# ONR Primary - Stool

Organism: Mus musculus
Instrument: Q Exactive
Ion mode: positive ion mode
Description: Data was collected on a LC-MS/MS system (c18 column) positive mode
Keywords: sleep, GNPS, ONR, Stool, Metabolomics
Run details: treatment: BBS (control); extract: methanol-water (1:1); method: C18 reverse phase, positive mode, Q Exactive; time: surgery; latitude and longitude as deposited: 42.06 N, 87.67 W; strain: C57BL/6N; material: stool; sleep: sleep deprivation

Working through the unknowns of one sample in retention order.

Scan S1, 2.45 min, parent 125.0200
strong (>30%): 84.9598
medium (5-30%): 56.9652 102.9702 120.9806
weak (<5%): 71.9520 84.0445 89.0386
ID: Reads as inorganic or metal-containing ion.

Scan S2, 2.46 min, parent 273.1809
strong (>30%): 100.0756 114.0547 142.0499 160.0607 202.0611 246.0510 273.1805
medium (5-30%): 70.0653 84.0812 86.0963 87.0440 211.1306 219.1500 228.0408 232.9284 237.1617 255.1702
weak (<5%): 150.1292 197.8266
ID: Tentative composition C13H25N2O4+. This scan alone may not settle the call.
Peak assignments: m/z 70.0653 C4H8N+; m/z 84.0812 C5H10N+; m/z 86.0963 C5H12N+; m/z 87.0440 C4H7O2+; m/z 100.0756 C5H10NO+; m/z 114.0547 C5H8NO2+; m/z 142.0499 C6H8NO3+; m/z 160.0607 C6H10NO4+; m/z 219.1500 C13H19N2O+ loss of 3 H2O; m/z 255.1702 C13H23N2O3+ loss of H2O; m/z 273.1805 precursor

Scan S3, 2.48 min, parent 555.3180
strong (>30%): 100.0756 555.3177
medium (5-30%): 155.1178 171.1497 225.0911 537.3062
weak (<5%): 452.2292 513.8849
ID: Tentative composition C30H43N4O6+. This scan alone may not settle the call.
Peak assignments: m/z 100.0756 C5H10NO+; m/z 155.1178 C8H15N2O+; m/z 171.1497 C9H19N2O+; m/z 225.0911 C15H13O2+; m/z 537.3062 C30H41N4O5+ loss of H2O; m/z 555.3177 precursor

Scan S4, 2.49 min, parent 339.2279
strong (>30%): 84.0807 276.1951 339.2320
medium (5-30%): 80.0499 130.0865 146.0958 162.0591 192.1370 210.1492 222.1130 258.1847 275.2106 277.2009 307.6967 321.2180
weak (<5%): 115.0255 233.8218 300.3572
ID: Precursor loses H2O to 321.2180. Formula candidates: C18H31N2O4+ 0.90. The first would be C18H30N2O4 as [M+H]+. Under C18H31N2O4+: fragments: 321.2180 C18H29N2O3+, 276.1951 C17H26NO2+, 275.2106 C17H27N2O+, 258.1847 C17H24NO+, 222.1130 C12H16NO3+, 210.1492 C12H20NO2+, 146.0958 C10H12N+, 130.0865 C6H12NO2+, 84.0807 C5H10N+, 80.0499 C5H6N+. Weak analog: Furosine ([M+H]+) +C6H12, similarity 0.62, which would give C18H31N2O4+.

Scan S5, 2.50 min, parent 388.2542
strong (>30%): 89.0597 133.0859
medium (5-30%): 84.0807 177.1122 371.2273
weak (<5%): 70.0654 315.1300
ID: [M+NH4]+ of C16H34O9, probably Octaethylene glycol, OCCOCCOCCOCCOCCOCCOCCOCCO.
Peak assignments: m/z 89.0597 C4H9O2+ (*CCOCCO); m/z 133.0859 C6H13O3+ (*CCOCCOCCO); m/z 177.1122 C8H17O4+ (*CCOCCOCCOCCO); m/z 371.2273 C16H35O9+ loss of NH3
Chance of each structure for C16H34O9 [M+NH4]+: Octaethylene glycol, OCCOCCOCCOCCOCCOCCOCCOCCO, p=90%; none of these, p=10%

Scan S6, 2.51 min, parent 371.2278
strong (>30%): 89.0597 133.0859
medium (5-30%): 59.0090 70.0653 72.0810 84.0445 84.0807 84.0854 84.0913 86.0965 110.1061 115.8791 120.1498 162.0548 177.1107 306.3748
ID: Small ions: 133.0859 C6H13O3+, 89.0597 C4H9O2+, 86.0965 C5H12N+, 84.0807 C5H10N+, 84.0445 C4H6NO+, 72.0810 C4H10N+, 70.0653 C4H8N+. Commonly read as 133.0859 (polyethylene glycol unit), 89.0597 (polyethylene glycol unit), 84.0807 (lysine or pipecolate immonium), though other structures fit. Formula candidates: C17H31N4O5+ 0.31.

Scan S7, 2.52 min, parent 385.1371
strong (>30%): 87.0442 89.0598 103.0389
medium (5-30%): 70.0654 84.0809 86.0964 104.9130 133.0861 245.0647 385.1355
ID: Tentative composition C18H22N2NaO6+. Another ion of the same compound would help confirm this.
Peak assignments: m/z 70.0654 C4H8N+; m/z 84.0809 C5H10N+; m/z 86.0964 C5H12N+; m/z 87.0442 C4H7O2+; m/z 89.0598 C4H9O2+; m/z 103.0389 C4H7O3+; m/z 133.0861 C6H13O3+; m/z 385.1355 precursor

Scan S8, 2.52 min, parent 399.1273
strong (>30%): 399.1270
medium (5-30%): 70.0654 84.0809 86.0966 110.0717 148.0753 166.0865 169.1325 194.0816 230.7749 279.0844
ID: [M+Na]+ of C17H20N4O6, probably Riboflavin, Cc1cc2nc3c(=O)[nH]c(=O)nc-3n(CC(O)C(O)C(O)CO)c2cc1C.
Peak assignments: m/z 70.0654 C4H8N+; m/z 84.0809 C5H10N+; m/z 86.0966 C5H12N+; m/z 110.0717 C5H8N3+; m/z 148.0753 C9H10NO+; m/z 166.0865 C9H12NO2+; m/z 169.1325 C9H17N2O+; m/z 194.0816 C10H12NO3+; m/z 399.1270 precursor
Chance of each structure for C17H20N4O6 [M+Na]+: Riboflavin, Cc1cc2nc3c(=O)[nH]c(=O)nc-3n(CC(O)C(O)C(O)CO)c2cc1C, p=84%; none of these, p=16%

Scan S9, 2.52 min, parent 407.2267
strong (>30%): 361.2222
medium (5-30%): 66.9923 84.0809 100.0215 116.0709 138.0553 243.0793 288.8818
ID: Precursor loses CH2O2 to 361.2222. Small ions: 138.0553 C7H8NO2+, 116.0709 C5H10NO2+, 84.0809 C5H10N+. Commonly read as 84.0809 (lysine or pipecolate immonium), though other structures fit.

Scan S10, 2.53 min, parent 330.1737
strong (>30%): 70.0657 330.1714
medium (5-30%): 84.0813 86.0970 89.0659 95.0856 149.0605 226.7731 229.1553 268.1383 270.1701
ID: Small ions: 95.0856 C7H11+, 86.0970 C5H12N+, 84.0813 C5H10N+, 70.0657 C4H8N+. Commonly read as 86.0970 (leucine or isoleucine immonium), 84.0813 (lysine or pipecolate immonium), 70.0657 (proline immonium), though other structures fit.

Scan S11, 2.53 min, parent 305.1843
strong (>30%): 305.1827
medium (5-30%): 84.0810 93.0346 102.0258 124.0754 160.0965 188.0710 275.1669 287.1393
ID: Tentative composition C15H26N2NaO3+. Another ion of the same compound would help confirm this.

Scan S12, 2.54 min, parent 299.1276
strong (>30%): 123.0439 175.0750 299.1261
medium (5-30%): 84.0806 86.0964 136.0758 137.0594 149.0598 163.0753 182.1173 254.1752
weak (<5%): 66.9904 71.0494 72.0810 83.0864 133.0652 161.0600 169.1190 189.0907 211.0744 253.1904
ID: Small ions: 136.0758 C8H10NO+, 123.0439 C7H7O2+, 86.0964 C5H12N+, 84.0806 C5H10N+. Commonly read as 84.0806 (lysine or pipecolate immonium), though other structures fit.

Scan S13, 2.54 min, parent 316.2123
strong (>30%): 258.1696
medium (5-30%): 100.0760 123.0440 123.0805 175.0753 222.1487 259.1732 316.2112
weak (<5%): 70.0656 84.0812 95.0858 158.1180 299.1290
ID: Tentative composition C16H30NO5+.
Peak assignments: m/z 84.0812 C5H10N+; m/z 95.0858 C7H11+; m/z 100.0760 C5H10NO+; m/z 123.0440 C7H7O2+; m/z 123.0805 C8H11O+; m/z 158.1180 C8H16NO2+; m/z 222.1487 C13H20NO2+ loss of C3H10O3; m/z 258.1696 C13H24NO4+ loss of C3H6O; m/z 316.2112 precursor

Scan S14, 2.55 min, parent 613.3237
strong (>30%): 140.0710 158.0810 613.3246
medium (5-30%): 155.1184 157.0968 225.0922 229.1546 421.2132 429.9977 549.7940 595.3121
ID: Small ions: 158.0810 C7H12NO3+, 157.0968 C7H13N2O2+, 155.1184 C8H15N2O+, 140.0710 C7H10NO2+.

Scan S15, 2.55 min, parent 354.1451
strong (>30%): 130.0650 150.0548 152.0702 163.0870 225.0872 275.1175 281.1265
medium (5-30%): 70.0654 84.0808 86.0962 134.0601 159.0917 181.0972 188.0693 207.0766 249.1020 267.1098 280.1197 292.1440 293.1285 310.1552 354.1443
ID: Ion C19H20N3O4+, likely [M+H]+ of C19H19N3O4; structure open.
Peak assignments: m/z 70.0654 C4H8N+; m/z 84.0808 C5H10N+; m/z 86.0962 C5H12N+; m/z 130.0650 C9H8N+; m/z 134.0601 C8H8NO+; m/z 150.0548 C8H8NO2+; m/z 152.0702 C8H10NO2+; m/z 159.0917 C10H11N2+; m/z 163.0870 C9H11N2O+; m/z 181.0972 C9H13N2O2+; m/z 207.0766 C10H11N2O3+; m/z 225.0872 C10H13N2O4+; m/z 249.1020 C16H13N2O+; m/z 275.1175 C18H15N2O+ loss of CH5NO3; m/z 292.1440 C18H18N3O+ loss of CH2O3; m/z 293.1285 C18H17N2O2+ loss of CH3NO2; m/z 310.1552 C18H20N3O2+ loss of CO2; m/z 354.1443 precursor
Chance of each structure for C19H19N3O4 [M+H]+: Cc1ncc(CO)c(C2NC(C(=O)O)Cc3c2[nH]c2ccccc32)c1O, p=46%; Cc1ncc(CO)c(C=NC(Cc2c[nH]c3ccccc23)C(=O)O)c1O, p=9%; O=C(O)C1=CC(=CC=NC(Cc2c[nH]c3ccccc23)C(=O)O)CCN1, p=3%; none of these, p=42%
